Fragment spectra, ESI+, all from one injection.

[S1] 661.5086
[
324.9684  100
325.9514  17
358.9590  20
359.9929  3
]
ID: Likely inorganic or metal-containing ion. tR 9.3 min.

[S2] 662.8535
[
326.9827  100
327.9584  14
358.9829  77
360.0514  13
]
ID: Likely inorganic or metal-containing ion. tR 9.6 min.

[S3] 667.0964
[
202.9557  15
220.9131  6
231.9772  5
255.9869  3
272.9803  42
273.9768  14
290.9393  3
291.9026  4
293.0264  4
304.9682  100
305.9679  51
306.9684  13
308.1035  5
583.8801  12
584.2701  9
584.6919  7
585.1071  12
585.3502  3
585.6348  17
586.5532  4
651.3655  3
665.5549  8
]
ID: Likely inorganic or metal-containing ion. tR 15.0 min.

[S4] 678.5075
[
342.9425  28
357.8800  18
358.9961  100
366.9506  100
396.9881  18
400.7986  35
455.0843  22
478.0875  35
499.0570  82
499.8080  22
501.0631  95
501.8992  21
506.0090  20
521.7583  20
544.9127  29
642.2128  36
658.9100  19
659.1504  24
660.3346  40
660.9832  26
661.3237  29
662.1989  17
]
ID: Tentative composition C36H73NO8P+. Some main peaks are unassigned, so the spectrum may be mixed. tR 8.3 min.

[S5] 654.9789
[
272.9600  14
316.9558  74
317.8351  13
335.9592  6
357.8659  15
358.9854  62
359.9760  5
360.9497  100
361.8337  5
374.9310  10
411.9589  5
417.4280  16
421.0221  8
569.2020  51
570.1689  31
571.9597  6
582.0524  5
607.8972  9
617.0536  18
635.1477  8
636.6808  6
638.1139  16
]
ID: Likely inorganic or metal-containing ion. tR 6.7 min.

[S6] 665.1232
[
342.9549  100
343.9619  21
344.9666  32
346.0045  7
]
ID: Likely inorganic or metal-containing ion. tR 7.9 min.

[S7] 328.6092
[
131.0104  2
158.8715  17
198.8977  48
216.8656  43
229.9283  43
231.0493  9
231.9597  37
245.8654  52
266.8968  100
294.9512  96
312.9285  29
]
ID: Likely inorganic or metal-containing ion. tR 10.2 min.

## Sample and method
Organism or sample type: Fungi
Instrument: amaZon X
Study design: Crude extracts of many fungal strains isolated from plant root endosphere were profiled by UPLC-ESI-MS/MS for chemotaxonomy. Each run is a different strain in pure culture.
Preparation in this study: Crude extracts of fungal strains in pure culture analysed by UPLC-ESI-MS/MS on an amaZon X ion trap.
Method: UPLC-ESI-MS/MS, amaZon X
Setting: root endosphere isolate
Material: crude extract of pure fungal culture
Data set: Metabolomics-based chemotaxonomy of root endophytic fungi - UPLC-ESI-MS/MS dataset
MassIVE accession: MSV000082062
